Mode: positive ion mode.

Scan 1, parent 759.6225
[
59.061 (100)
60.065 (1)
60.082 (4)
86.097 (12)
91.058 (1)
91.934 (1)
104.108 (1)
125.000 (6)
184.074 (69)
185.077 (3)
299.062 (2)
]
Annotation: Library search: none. No formula scored well. Small ions: 86.097 C5H12N+, 59.061 C2H7N2+. RT = 15.3 min

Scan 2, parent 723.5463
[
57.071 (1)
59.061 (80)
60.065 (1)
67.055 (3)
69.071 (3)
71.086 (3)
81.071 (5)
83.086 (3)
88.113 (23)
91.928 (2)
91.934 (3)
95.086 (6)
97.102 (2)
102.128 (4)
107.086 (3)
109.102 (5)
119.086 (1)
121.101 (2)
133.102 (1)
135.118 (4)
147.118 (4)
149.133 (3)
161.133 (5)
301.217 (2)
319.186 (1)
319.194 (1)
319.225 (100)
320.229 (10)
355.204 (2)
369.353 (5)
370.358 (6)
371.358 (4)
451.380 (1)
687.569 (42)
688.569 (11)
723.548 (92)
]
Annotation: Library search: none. No formula scored well. Small ions: 109.102 C8H13+, 95.086 C7H11+, 88.113 C5H14N+, 81.071 C6H9+, 59.061 C2H7N2+. RT = 15.3 min

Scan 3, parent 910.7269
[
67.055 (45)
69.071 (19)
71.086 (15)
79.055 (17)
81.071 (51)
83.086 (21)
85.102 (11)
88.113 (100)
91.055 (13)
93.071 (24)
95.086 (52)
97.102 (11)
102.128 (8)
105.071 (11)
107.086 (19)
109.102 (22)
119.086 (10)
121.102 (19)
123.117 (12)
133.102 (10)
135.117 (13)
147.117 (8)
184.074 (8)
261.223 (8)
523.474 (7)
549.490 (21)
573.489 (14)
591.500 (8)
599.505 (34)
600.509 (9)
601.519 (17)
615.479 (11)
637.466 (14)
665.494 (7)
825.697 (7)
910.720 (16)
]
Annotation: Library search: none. No formula scored well. Small ions: 133.102 C10H13+, 121.102 C9H13+, 119.086 C9H11+, 109.102 C8H13+, 107.086 C8H11+, 105.071 C8H9+, 102.128 C6H16N+, 97.102 C7H13+, 95.086 C7H11+, 93.071 C7H9+, 91.055 C7H7+, 88.113 C5H14N+, 85.102 C6H13+, 83.086 C6H11+, 81.071 C6H9+, 79.055 C6H7+, 71.086 C5H11+, 69.071 C5H9+, 67.055 C5H7+. RT = 15.3 min

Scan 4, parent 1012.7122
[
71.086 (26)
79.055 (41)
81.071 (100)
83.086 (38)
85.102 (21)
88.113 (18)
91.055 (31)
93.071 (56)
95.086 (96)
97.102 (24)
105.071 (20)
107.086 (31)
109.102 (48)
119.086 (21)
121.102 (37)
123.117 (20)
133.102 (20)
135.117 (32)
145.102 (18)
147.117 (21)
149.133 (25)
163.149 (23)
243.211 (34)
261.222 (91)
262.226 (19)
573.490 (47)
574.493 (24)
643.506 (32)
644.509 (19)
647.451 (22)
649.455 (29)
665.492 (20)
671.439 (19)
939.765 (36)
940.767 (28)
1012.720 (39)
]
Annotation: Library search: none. No formula scored well. Small ions: 133.102 C10H13+, 123.117 C9H15+, 121.102 C9H13+, 119.086 C9H11+, 109.102 C8H13+, 107.086 C8H11+, 105.071 C8H9+, 97.102 C7H13+, 95.086 C7H11+, 93.071 C7H9+, 91.055 C7H7+, 88.113 C5H14N+, 85.102 C6H13+, 83.086 C6H11+, 81.071 C6H9+, 79.055 C6H7+, 71.086 C5H11+. Often a marker: 91.055 (benzyl or tropylium); isomers are possible. RT = 15.3 min

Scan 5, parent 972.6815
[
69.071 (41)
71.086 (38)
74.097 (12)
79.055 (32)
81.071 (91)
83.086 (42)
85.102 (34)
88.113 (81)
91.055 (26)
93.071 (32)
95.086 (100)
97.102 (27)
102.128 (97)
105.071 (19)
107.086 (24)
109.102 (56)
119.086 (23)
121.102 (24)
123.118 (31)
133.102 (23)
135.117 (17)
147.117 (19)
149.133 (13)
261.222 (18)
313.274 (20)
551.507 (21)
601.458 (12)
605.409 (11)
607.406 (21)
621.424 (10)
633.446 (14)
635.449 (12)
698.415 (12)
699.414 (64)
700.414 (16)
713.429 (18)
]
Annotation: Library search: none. No formula scored well. Small ions: 133.102 C10H13+, 123.118 C9H15+, 121.102 C9H13+, 119.086 C9H11+, 109.102 C8H13+, 107.086 C8H11+, 105.071 C8H9+, 102.128 C6H16N+, 97.102 C7H13+, 95.086 C7H11+, 93.071 C7H9+, 91.055 C7H7+, 88.113 C5H14N+, 85.102 C6H13+, 83.086 C6H11+, 81.071 C6H9+, 79.055 C6H7+, 74.097 C4H12N+, 71.086 C5H11+, 69.071 C5H9+. Often a marker: 91.055 (benzyl or tropylium); isomers are possible. RT = 15.3 min

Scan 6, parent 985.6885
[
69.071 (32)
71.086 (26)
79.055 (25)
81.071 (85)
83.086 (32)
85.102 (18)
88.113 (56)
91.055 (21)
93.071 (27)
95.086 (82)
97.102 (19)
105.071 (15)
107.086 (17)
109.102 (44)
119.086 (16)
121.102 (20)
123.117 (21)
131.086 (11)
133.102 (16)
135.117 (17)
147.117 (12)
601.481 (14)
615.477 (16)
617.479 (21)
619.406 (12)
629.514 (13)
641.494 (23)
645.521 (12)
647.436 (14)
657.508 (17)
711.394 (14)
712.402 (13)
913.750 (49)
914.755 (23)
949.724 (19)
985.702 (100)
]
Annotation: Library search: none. No formula scored well. Small ions: 131.086 C10H11+, 123.117 C9H15+, 121.102 C9H13+, 119.086 C9H11+, 109.102 C8H13+, 107.086 C8H11+, 105.071 C8H9+, 97.102 C7H13+, 95.086 C7H11+, 93.071 C7H9+, 91.055 C7H7+, 88.113 C5H14N+, 85.102 C6H13+, 83.086 C6H11+, 81.071 C6H9+, 79.055 C6H7+, 71.086 C5H11+, 69.071 C5H9+. Often a marker: 91.055 (benzyl or tropylium); isomers are possible. RT = 15.3 min

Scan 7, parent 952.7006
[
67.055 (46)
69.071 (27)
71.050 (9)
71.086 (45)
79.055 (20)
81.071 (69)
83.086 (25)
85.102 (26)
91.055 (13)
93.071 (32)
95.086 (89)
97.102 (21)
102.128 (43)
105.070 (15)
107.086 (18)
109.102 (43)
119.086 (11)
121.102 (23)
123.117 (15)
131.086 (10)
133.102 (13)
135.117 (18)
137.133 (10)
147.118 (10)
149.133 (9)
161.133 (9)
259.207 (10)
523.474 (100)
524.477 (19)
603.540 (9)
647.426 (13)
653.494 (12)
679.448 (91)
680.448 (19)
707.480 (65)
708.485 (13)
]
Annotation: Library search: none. No formula scored well. Small ions: 147.118 C11H15+, 137.133 C10H17+, 133.102 C10H13+, 131.086 C10H11+, 123.117 C9H15+, 121.102 C9H13+, 119.086 C9H11+, 109.102 C8H13+, 107.086 C8H11+, 105.070 C8H9+, 102.128 C6H16N+, 97.102 C7H13+, 95.086 C7H11+, 93.071 C7H9+, 91.055 C7H7+, 85.102 C6H13+, 83.086 C6H11+, 81.071 C6H9+, 79.055 C6H7+, 71.086 C5H11+, 69.071 C5H9+, 67.055 C5H7+. RT = 15.3 min

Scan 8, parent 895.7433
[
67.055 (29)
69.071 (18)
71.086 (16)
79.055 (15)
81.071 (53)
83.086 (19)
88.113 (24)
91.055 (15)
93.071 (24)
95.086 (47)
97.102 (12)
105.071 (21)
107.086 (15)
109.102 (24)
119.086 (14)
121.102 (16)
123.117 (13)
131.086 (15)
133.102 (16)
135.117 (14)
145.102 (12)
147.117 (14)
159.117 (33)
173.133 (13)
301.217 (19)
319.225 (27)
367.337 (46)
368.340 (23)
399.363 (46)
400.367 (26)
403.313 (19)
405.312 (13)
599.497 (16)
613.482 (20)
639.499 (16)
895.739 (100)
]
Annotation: Ion formula probably C55H100NaO7+. RT = 15.3 min.
Peak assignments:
- 67.055 = C5H7+
- 69.071 = C5H9+
- 71.086 = C5H11+
- 79.055 = C6H7+
- 81.071 = C6H9+
- 83.086 = C6H11+
- 91.055 = C7H7+
- 93.071 = C7H9+
- 95.086 = C7H11+
- 97.102 = C7H13+
- 105.071 = C8H9+
- 107.086 = C8H11+
- 109.102 = C8H13+
- 119.086 = C9H11+
- 121.102 = C9H13+
- 123.117 = C9H15+
- 131.086 = C10H11+
- 133.102 = C10H13+
- 135.117 = C10H15+
- 145.102 = C11H13+
- 147.117 = C11H15+
- 159.117 = C12H15+
- 173.133 = C13H17+
- 319.225 = C18H32NaO3+
- 599.497 = C35H67O7+
- 639.499 = C39H68NaO5+
- 895.739 = C55H100NaO7+ (precursor)

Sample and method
Organism: Homo sapiens
MS platform: Q-Exactive
Preparation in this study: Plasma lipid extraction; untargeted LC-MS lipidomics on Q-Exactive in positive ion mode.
Clinical group: normal control
Material: plasma
Method: positive mode LC-MS, Q-Exactive
Title: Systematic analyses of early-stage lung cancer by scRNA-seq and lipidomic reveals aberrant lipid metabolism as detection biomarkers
